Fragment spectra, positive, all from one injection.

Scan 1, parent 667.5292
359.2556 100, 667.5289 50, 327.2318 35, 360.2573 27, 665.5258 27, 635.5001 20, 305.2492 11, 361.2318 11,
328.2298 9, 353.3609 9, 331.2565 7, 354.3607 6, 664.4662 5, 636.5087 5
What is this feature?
Ion formula probably C43H71O5+. Observed at 459 s.

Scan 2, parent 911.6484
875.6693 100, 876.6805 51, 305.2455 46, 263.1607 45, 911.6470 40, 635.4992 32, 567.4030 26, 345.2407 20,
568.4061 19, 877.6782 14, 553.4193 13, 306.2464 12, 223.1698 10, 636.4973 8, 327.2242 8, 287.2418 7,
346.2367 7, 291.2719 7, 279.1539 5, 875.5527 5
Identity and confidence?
Ion formula probably C50H92N2O10P+. Observed at 515 s.

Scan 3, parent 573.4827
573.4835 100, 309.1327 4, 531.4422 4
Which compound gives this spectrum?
Ion formula probably C35H66NaO4+. This scan alone may not settle the call. Observed at 518 s.

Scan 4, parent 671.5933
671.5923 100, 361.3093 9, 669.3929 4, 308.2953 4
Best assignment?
Ion formula probably C42H80NaO4+. This scan alone may not settle the call. Observed at 532 s.
Peak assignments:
  361.3093 = C24H41O2+
  671.5923 = precursor

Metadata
Acquired on: maXis
Sample metadata: run type: standard; method: LC-MS/MS, maXis Q-ToF, positive mode; material: synthetic acyl ester mixture with fatty acid C20:2
Project: Synthetic mixtures of acyl esters
Repository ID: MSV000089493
